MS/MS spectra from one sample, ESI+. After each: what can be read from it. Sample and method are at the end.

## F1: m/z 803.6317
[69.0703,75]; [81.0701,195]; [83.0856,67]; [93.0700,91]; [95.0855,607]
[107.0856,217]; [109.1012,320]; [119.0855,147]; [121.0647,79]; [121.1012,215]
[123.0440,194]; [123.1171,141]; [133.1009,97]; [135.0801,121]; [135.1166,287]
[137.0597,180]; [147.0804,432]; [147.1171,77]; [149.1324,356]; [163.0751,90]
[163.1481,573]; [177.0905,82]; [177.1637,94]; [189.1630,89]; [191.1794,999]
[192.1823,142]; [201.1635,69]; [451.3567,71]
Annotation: Low-mass fragments fit 163.1481 C12H19+, 147.1171 C11H15+, 135.0801 C9H11O+, 133.1009 C10H13+, 123.0440 C7H7O2+, 121.0647 C8H9O+, 119.0855 C9H11+, 109.1012 C8H13+, 107.0856 C8H11+, 95.0855 C7H11+, 93.0700 C7H9+, 83.0856 C6H11+, 81.0701 C6H9+, 69.0703 C5H9+. No formula scored well. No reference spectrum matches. Observed at 5.3 min.

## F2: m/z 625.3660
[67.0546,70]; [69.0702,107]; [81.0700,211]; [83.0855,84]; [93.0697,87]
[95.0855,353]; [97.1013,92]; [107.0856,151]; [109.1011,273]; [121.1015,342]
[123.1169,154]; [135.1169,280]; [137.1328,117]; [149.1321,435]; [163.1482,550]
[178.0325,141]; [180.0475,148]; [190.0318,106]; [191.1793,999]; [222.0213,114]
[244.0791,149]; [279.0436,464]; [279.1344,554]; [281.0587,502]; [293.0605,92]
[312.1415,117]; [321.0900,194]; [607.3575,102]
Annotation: Low-mass fragments fit 163.1482 C12H19+, 137.1328 C10H17+, 109.1011 C8H13+, 107.0856 C8H11+, 97.1013 C7H13+, 95.0855 C7H11+, 93.0697 C7H9+, 83.0855 C6H11+, 81.0700 C6H9+, 69.0702 C5H9+, 67.0546 C5H7+. No formula scored well. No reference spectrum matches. Observed at 5.6 min.

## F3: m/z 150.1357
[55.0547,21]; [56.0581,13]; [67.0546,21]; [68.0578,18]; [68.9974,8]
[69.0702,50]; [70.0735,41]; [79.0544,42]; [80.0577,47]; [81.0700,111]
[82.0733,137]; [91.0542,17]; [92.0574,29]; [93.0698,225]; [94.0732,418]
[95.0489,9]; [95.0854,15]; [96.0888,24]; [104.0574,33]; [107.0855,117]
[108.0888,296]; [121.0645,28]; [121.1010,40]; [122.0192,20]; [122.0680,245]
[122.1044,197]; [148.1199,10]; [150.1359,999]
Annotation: Composition C11H17+; not identified further. The selected precursor is its M+1 isotope peak. Observed at 5.2 min.

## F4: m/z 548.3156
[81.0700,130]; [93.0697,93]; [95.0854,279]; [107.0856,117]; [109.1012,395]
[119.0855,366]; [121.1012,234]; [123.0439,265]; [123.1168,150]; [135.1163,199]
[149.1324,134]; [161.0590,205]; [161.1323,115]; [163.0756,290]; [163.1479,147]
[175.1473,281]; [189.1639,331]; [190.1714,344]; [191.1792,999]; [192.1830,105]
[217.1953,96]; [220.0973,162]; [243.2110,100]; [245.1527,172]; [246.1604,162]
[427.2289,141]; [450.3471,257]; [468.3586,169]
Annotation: Mass differences fit SO3 to 468.3586. Low-mass fragments fit 163.1479 C12H19+, 161.1323 C12H17+, 123.0439 C7H7O2+, 119.0855 C9H11+, 109.1012 C8H13+, 107.0856 C8H11+, 95.0854 C7H11+, 93.0697 C7H9+, 81.0700 C6H9+. Ranked ion formulas (unconfirmed): C29H46N3O5S+ (score 0.27, explains 90%). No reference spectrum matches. Observed at 5.9 min.

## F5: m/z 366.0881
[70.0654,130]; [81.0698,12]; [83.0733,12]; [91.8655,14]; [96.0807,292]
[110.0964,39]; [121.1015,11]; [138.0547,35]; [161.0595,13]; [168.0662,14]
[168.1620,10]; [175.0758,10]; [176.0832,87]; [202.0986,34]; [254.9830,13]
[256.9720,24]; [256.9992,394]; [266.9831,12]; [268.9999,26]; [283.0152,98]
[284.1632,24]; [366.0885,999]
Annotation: Low-mass fragments fit 138.0547 C7H8NO2+, 110.0964 C7H12N+, 96.0807 C6H10N+, 70.0654 C4H8N+. Possible markers: 70.0654 (proline immonium). Ranked ion formulas (unconfirmed): C20H17NO4P+ (score 0.12, explains 82%); C17H17N3NaO3S+ (score 0.11, explains 90%). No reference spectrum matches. Observed at 5.6 min.

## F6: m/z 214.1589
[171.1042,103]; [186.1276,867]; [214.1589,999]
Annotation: C15H20N+; most likely C15H19N as [M+H]+. No structure assigned. Observed at 5.7 min.
Annotated peaks: 171.1042 = C12H13N+• | 186.1276 = C13H16N+ loss of C2H4 | 214.1589 = precursor

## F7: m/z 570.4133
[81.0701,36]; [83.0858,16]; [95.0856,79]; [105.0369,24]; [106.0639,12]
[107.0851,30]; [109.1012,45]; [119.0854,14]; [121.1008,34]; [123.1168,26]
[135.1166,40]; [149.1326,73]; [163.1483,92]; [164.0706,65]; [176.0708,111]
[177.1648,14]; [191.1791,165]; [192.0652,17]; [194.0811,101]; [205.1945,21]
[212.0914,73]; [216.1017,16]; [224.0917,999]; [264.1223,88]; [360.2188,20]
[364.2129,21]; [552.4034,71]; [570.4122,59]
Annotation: Ranked ion formulas (unconfirmed): C35H56NO5+ (score 0.60, explains 97%); C28H61NO8P+ (score 0.23, explains 95%). Assuming C35H56NO5+: fragments: 552.4034 C35H54NO4+, 264.1223 C14H18NO4+, 224.0917 C11H14NO4+, 212.0914 C10H14NO4+, 194.0811 C10H12NO3+, 191.1791 C14H23+, 176.0708 C10H10NO2+, 164.0706 C9H10NO2+, 163.1483 C12H19+, 109.1012 C8H13+, 95.0856 C7H11+. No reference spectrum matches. Observed at 5.4 min.

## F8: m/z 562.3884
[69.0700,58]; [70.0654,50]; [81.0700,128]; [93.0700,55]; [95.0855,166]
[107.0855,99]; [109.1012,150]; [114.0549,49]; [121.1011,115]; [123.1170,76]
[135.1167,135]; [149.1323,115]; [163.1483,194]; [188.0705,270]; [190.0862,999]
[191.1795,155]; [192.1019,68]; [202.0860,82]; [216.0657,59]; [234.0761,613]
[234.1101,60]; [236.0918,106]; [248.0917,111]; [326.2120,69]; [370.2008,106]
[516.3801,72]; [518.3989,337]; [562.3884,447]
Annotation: Mass differences fit CO2 to 518.3989. Ranked ion formulas (unconfirmed): C36H52NO4+ (score 0.86, explains 97%). Assuming C36H52NO4+: assigned ions: 518.3989 C35H52NO2+, 370.2008 C22H28NO4+, 326.2120 C21H28NO2+, 248.0917 C13H14NO4+, 236.0918 C12H14NO4+, 234.0761 C12H12NO4+, 216.0657 C12H10NO3+, 202.0860 C12H12NO2+, 192.1019 C11H14NO2+, 191.1795 C14H23+, 190.0862 C11H12NO2+, 188.0705 C11H10NO2+, 163.1483 C12H19+, 114.0549 C5H8NO2+, 109.1012 C8H13+, 107.0855 C8H11+, 95.0855 C7H11+, 93.0700 C7H9+, 81.0700 C6H9+, 70.0654 C4H8N+, 69.0700 C5H9+. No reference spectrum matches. Observed at 5.5 min.

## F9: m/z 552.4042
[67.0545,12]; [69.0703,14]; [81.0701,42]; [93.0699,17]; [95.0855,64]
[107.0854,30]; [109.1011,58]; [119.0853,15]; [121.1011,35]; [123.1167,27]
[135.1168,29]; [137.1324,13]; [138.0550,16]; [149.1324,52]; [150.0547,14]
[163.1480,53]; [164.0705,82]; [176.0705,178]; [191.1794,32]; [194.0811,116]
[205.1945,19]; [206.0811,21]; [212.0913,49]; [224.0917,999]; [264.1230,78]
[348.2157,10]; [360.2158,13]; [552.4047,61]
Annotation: Best ion formula, uncertain: C35H54NO4+. Observed at 5.3 min.
Annotated peaks: 81.0701 = C6H9+ | 95.0855 = C7H11+ | 109.1011 = C8H13+ | 163.1480 = C12H19+ | 164.0705 = C9H10NO2+ | 176.0705 = C10H10NO2+ | 194.0811 = C10H12NO3+ | 212.0913 = C10H14NO4+ | 224.0917 = C11H14NO4+ | 264.1230 = C14H18NO4+ | 552.4047 = precursor

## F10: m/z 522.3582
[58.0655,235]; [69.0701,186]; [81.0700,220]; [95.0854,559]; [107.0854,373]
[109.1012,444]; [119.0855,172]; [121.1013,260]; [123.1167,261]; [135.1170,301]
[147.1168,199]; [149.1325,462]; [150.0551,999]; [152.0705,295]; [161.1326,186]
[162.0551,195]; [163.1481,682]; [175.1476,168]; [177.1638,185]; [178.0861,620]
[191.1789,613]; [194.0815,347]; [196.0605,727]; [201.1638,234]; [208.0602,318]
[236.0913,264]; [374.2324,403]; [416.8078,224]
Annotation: Ranked ion formulas (unconfirmed): C33H48NO4+ (score 0.79, explains 96%). Assuming C33H48NO4+: assigned ions: 374.2324 C22H32NO4+, 236.0913 C12H14NO4+, 208.0602 C10H10NO4+, 201.1638 C15H21+, 196.0605 C9H10NO4+, 194.0815 C10H12NO3+, 191.1789 C14H23+, 178.0861 C10H12NO2+, 177.1638 C13H21+, 175.1476 C13H19+, 163.1481 C12H19+, 162.0551 C9H8NO2+, 161.1326 C12H17+, 152.0705 C8H10NO2+, 150.0551 C8H8NO2+, 147.1168 C11H15+, 119.0855 C9H11+, 109.1012 C8H13+, 107.0854 C8H11+, 95.0854 C7H11+, 81.0700 C6H9+, 69.0701 C5H9+, 58.0655 C3H8N+. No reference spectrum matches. Observed at 5.3 min.

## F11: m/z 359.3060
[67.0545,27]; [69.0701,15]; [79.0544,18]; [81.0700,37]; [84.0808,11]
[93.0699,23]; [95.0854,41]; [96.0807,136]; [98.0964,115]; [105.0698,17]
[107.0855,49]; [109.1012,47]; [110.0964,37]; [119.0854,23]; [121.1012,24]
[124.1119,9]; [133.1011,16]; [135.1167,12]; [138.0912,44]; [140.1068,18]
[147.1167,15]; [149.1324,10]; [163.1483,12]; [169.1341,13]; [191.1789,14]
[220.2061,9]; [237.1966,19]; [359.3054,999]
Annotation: Best ion formula, uncertain: C23H39N2O+. Observed at 5.9 min.
Annotated peaks: 67.0545 = C5H7+ | 69.0701 = C5H9+ | 79.0544 = C6H7+ | 81.0700 = C6H9+ | 84.0808 = C5H10N+ | 93.0699 = C7H9+ | 95.0854 = C7H11+ | 96.0807 = C6H10N+ | 98.0964 = C6H12N+ | 105.0698 = C8H9+ | 107.0855 = C8H11+ | 109.1012 = C8H13+ | 110.0964 = C7H12N+ | 119.0854 = C9H11+ | 124.1119 = C8H14N+ | 133.1011 = C10H13+ | 138.0912 = C8H12NO+ | 140.1068 = C8H14NO+ | 147.1167 = C11H15+ | 163.1483 = C12H19+ | 169.1341 = C9H17N2O+ | 191.1789 = C14H23+ | 220.2061 = C15H26N+ | 237.1966 = C14H25N2O+ | 359.3054 = precursor

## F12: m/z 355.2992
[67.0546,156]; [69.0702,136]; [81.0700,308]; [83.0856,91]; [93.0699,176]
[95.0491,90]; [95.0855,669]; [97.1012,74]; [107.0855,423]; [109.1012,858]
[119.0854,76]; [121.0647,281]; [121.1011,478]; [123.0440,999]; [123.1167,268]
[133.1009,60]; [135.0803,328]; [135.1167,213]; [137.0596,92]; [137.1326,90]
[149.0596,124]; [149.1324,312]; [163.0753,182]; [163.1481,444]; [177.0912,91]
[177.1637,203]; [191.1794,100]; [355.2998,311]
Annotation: Composition C25H39O+; not identified further. Observed at 5.6 min.
Annotated peaks: 67.0546 = C5H7+ | 69.0702 = C5H9+ | 81.0700 = C6H9+ | 83.0856 = C6H11+ | 93.0699 = C7H9+ | 95.0491 = C6H7O+ | 95.0855 = C7H11+ | 97.1012 = C7H13+ | 107.0855 = C8H11+ | 109.1012 = C8H13+ | 119.0854 = C9H11+ | 121.0647 = C8H9O+ | 133.1009 = C10H13+ | 135.0803 = C9H11O+ | 137.1326 = C10H17+ | 163.1481 = C12H19+ | 177.1637 = C13H21+ | 191.1794 = C14H23+ | 355.2998 = precursor
Chance of each structure for C25H40O2 [M+H-H2O]+: CC1(C)CCCC2(C)C1CCC1(C)C(CCc3ccoc3)C(CO)CCC12, p=0.14 | 3,7,11,15,19-pentamethylicosa-2,6,10,14,18-pentaenoic acid, CC(C)=CCCC(C)=CCCC(C)=CCCC(C)=CCCC(C)=CC(=O)O, p=0.06 | CC1=CCCC2C1(C)CCC(C)C2(C)CCC(CO)CCCc1ccoc1, p=0.04 | CC(=CCCC(CO)CCCc1ccoc1)CCC1C(C)=CCCC1(C)C, p=0.03 | something else, p=0.73

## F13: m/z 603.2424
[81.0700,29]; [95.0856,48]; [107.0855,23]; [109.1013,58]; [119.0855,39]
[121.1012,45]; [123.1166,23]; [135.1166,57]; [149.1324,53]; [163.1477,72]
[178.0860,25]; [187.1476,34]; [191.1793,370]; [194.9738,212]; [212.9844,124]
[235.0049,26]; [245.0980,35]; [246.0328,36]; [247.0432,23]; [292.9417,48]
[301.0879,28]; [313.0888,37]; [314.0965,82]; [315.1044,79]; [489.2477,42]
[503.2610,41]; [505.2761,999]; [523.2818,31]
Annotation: Low-mass fragments fit 163.1477 C12H19+, 109.1013 C8H13+. No formula scored well. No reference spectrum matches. Observed at 5.4 min.

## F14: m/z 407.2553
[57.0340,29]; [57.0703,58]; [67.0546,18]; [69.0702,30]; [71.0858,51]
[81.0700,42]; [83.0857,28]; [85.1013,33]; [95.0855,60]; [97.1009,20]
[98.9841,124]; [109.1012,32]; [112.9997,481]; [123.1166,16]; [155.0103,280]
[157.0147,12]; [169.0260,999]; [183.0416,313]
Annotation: C20H40O6P+; most likely C20H39O6P as [M+H]+. No structure assigned. Observed at 5.9 min.
Annotated peaks: 57.0703 = C4H9+ | 71.0858 = C5H11+ | 81.0700 = C6H9+ | 95.0855 = C7H11+ | 98.9841 = H4O4P+ | 112.9997 = CH6O4P+ | 155.0103 = C3H8O5P+ | 169.0260 = C4H10O5P+ | 183.0416 = C5H12O5P+
Chance of each structure: CCCCCCCCCCCCCCCC(=O)OCC1COP(=O)(OC)O1 as [M+H]+ (in silico), p=0.16 | CCCCCCCCCCCCCCCC(=O)OCC(O)COP(=O)(O)OC as [M+H-H2O]+, p=0.09 | something else, p=0.75

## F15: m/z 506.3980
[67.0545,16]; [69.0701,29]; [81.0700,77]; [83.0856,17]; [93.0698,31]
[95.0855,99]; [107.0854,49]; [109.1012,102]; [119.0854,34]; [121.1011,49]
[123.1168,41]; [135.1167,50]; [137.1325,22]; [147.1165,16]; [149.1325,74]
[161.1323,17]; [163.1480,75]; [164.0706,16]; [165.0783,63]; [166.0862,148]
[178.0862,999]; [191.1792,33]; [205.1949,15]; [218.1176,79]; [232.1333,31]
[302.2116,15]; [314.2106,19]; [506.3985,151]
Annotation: Low-mass fragments fit 163.1480 C12H19+, 109.1012 C8H13+, 95.0855 C7H11+, 81.0700 C6H9+. Ranked ion formulas (unconfirmed): C34H52NO2+ (score 0.50, explains 100%). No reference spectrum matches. Observed at 5.5 min.

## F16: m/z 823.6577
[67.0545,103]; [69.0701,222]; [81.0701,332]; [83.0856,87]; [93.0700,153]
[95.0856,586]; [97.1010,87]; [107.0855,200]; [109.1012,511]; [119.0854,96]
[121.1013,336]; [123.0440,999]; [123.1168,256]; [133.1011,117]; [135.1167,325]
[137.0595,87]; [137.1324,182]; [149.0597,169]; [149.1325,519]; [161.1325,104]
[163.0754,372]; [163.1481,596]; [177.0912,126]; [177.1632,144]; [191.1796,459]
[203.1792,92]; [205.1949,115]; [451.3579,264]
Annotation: Low-mass fragments fit 163.1481 C12H19+, 161.1325 C12H17+, 137.1324 C10H17+, 133.1011 C10H13+, 123.0440 C7H7O2+, 119.0854 C9H11+, 109.1012 C8H13+, 107.0855 C8H11+, 97.1010 C7H13+, 95.0856 C7H11+, 93.0700 C7H9+, 83.0856 C6H11+, 81.0701 C6H9+, 69.0701 C5H9+, 67.0545 C5H7+. No formula scored well. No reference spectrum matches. Observed at 5.5 min.

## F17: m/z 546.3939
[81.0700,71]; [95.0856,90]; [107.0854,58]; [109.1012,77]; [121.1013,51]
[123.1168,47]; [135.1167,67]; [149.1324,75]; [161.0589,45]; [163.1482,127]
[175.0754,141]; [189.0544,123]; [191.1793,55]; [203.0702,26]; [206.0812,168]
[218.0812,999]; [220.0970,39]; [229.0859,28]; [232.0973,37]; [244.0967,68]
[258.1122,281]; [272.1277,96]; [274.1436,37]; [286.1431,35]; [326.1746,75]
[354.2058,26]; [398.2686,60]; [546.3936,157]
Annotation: Ranked ion formulas (unconfirmed): C36H52NO3+ (score 0.84, explains 97%). Assuming C36H52NO3+: peaks explained: 398.2686 C25H36NO3+, 326.1746 C20H24NO3+, 272.1277 C16H18NO3+, 258.1122 C15H16NO3+, 244.0967 C14H14NO3+, 218.0812 C12H12NO3+, 206.0812 C11H12NO3+, 191.1793 C14H23+, 189.0544 C11H9O3+, 175.0754 C11H11O2+, 163.1482 C12H19+, 161.0589 C10H9O2+, 109.1012 C8H13+, 107.0854 C8H11+, 95.0856 C7H11+, 81.0700 C6H9+. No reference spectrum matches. Observed at 5.3 min.

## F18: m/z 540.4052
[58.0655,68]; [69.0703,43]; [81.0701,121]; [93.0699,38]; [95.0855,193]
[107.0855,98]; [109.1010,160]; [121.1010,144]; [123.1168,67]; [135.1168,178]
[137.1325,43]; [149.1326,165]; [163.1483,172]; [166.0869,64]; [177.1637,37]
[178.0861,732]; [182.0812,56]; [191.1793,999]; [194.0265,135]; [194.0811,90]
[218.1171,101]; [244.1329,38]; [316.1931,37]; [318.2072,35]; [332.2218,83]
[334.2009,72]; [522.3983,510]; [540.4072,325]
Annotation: Low-mass fragments fit 163.1483 C12H19+, 109.1010 C8H13+, 107.0855 C8H11+, 95.0855 C7H11+, 81.0701 C6H9+, 58.0655 C3H8N+. No formula scored well. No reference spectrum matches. Observed at 6.0 min.

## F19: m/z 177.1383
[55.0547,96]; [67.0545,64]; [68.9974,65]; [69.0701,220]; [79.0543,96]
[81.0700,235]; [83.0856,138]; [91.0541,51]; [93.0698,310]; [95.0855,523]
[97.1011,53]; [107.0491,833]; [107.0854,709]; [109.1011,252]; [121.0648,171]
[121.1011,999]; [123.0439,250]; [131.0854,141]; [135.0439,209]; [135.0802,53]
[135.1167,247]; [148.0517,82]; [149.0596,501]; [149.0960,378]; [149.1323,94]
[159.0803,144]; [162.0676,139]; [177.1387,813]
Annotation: Best ion formula, uncertain: C11H17N2+. Observed at 5.3 min.
Annotated peaks: 55.0547 = C4H7+ | 67.0545 = C5H7+ | 69.0701 = C5H9+ | 79.0543 = C6H7+ loss of C5H10N2 | 81.0700 = C6H9+ loss of C5H8N2 | 83.0856 = C6H11+ loss of C5H6N2 | 91.0541 = C7H7+ loss of C4H10N2 | 93.0698 = C7H9+ loss of C4H8N2 | 95.0855 = C7H11+ loss of C4H6N2 | 97.1011 = C7H13+ loss of C4H4N2 | 107.0854 = C8H11+ loss of C3H6N2 | 109.1011 = C8H13+ loss of C3H4N2 | 131.0854 = C10H11+ loss of CH6N2 | 177.1387 = precursor

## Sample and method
Source given for the study: environmental samples
MS platform: Q Exactive
Preparation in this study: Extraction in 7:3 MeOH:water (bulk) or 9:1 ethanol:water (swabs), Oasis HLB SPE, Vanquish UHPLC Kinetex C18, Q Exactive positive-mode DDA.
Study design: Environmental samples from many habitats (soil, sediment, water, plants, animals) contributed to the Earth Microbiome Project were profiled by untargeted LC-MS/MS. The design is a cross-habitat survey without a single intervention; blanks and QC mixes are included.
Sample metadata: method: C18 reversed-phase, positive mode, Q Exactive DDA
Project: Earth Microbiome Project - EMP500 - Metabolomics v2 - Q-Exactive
